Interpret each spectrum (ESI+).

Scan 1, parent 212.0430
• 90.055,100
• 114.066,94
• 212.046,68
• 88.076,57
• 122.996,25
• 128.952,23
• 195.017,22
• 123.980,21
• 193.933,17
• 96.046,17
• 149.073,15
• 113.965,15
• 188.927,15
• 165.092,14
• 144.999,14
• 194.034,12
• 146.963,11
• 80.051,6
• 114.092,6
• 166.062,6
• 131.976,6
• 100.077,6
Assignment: Mass differences fit NH3 to 195.017, H2O to 194.034, H3PO4 to 114.066. Fragments: 114.066 C4H8N3O+, 90.055 C3H8NO2+, 88.076 C4H10NO+. [M+H]+ of C4H10N3O5P; best candidate, uncertain: Phosphocreatine, CN(CC(=O)O)C(=N)NP(=O)(O)O. It comes off at 0.4 min.
Chance of each structure for C4H10N3O5P [M+H]+: Phosphocreatine, CN(CC(=O)O)C(=N)NP(=O)(O)O, p=0.62; 3-[[amino-(phosphonoamino)methylidene]amino]propanoic acid, NC(=NCCC(=O)O)NP(=O)(O)O, p=0.04; something else, p=0.34

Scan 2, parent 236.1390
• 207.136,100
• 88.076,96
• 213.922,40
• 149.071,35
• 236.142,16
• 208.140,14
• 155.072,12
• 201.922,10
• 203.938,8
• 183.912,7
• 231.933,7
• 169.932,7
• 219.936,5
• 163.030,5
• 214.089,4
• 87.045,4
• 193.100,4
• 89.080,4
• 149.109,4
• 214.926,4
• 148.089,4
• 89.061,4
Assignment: Likely formula C12H17N3O2 ([M+H]+, ion C12H18N3O2+). A better scan would help confirm this. It comes off at 0.5 min.
Chance of each structure for C12H17N3O2 [M+H]+: N-(3-amino-4-methylphenyl)morpholine-4-carboxamide, Cc1ccc(NC(=O)N2CCOCC2)cc1N, p=0.21; N-(5-amino-2-methylphenyl)morpholine-4-carboxamide, Cc1ccc(N)cc1NC(=O)N1CCOCC1, p=0.04; something else, p=0.75

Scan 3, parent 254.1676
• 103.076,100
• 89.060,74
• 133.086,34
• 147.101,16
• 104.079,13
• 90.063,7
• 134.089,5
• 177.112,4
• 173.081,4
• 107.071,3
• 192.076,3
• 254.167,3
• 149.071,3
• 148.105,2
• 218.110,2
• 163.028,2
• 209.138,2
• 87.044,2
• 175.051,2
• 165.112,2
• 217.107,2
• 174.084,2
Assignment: Likely formula C11H24O6 ([M+H]+, ion C11H25O6+). The selected precursor is its M+1 isotope peak. It comes off at 1.8 min.

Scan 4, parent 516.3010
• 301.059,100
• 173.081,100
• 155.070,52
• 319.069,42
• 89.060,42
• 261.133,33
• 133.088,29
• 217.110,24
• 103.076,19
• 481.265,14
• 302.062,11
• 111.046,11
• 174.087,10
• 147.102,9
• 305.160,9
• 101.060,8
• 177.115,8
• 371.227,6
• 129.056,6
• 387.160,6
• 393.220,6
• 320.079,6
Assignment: Mass differences fit H2O + NH3 to 481.265. Best ion formula, uncertain: C22H46NO12+. A better scan would help confirm this. It comes off at 2.9 min.

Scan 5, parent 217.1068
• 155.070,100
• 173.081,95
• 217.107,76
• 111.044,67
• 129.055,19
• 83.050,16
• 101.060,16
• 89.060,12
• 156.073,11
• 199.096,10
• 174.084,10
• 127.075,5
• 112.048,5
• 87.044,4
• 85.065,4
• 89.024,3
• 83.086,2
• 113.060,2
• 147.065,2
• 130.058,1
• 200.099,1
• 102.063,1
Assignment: Mass differences fit H2O to 199.096. Peaks explained: 173.081 C8H13O4+, 129.055 C6H9O3+, 111.044 C6H7O2+. [M+H]+ of C10H16O5; a weak lead is Lactone G (AA-DEG), O=C1CCCCC(=O)OCCOCCO1 or something close to it. It comes off at 3.2 min.
Chance of each structure for C10H16O5 [M+H]+: Lactone G (AA-DEG), O=C1CCCCC(=O)OCCOCCO1, p=0.31; something else, p=0.69

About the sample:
Species: Homo sapiens
Instrument: Q Exactive
Study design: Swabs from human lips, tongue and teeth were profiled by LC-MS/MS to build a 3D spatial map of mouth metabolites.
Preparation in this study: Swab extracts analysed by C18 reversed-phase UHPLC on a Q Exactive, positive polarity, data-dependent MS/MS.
Method: C18 RP-UHPLC, Q Exactive, positive mode
Material: mouth swab
Data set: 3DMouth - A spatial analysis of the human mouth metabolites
